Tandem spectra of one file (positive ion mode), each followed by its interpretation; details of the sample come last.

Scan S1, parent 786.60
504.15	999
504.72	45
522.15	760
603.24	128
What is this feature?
Tentative composition C44H85NO8P+. This scan alone may not settle the call. Retention 24.9 min.

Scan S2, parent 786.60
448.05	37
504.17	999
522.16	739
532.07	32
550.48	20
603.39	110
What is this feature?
Tentative composition C44H85NO8P+. This scan alone may not settle the call. Retention 25.1 min.

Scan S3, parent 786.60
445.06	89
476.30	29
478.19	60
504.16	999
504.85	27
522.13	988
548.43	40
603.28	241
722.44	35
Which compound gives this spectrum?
Tentative composition C44H85NO8P+. Retention 25.4 min.

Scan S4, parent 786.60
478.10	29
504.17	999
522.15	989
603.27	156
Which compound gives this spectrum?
Tentative composition C44H85NO8P+. Retention 25.2 min.

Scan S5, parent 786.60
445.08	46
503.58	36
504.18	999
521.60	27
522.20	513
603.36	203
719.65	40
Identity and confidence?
Tentative composition C44H85NO8P+. This scan alone may not settle the call. Retention 25.0 min.

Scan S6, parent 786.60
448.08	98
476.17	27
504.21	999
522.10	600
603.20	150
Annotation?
Tentative composition C44H85NO8P+. Retention 25.1 min.

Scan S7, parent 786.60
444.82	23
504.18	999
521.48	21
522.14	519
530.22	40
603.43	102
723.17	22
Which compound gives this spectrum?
Tentative composition C44H85NO8P+. Retention 25.4 min.

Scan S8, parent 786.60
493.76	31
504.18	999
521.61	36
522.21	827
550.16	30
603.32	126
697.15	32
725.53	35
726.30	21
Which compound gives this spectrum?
Tentative composition C44H85NO8P+. Retention 25.2 min.

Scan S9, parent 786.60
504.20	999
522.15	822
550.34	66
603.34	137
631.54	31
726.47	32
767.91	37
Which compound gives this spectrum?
Tentative composition C44H85NO8P+. This scan alone may not settle the call. Retention 24.9 min.

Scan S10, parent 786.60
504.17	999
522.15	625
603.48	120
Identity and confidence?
Tentative composition C44H85NO8P+. Retention 25.0 min.

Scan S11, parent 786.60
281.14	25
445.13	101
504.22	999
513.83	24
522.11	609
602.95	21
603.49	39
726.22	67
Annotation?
Tentative composition C44H85NO8P+. Retention 24.9 min.

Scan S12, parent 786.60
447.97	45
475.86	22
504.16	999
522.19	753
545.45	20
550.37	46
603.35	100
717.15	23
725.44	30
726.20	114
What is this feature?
Tentative composition C44H85NO8P+. Retention 24.8 min.

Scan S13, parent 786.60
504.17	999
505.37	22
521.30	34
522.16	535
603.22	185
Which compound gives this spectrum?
Tentative composition C44H85NO8P+. This scan alone may not settle the call. Retention 25.0 min.

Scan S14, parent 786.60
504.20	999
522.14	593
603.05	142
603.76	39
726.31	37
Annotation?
Tentative composition C44H85NO8P+. Retention 25.1 min.

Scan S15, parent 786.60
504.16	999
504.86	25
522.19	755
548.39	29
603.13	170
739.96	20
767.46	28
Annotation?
Tentative composition C44H85NO8P+. Retention 25.3 min.

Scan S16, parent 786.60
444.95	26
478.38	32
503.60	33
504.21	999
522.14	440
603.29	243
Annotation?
Tentative composition C44H85NO8P+. Retention 25.4 min.

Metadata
Source: Homo sapiens
Preparation in this study: Lipid extraction from cultured fibroblasts; lipidomics by LC-MS.
Run details: material: fibroblast cells; treatment: mock infection; genotype: PEX3 knockdown
Data set: MetaboLights MTBLS652 - GNPS Infection-Induced Peroxisome Biogenesis Is a Metabolic Strategy for Herpesvirus Replication
Repository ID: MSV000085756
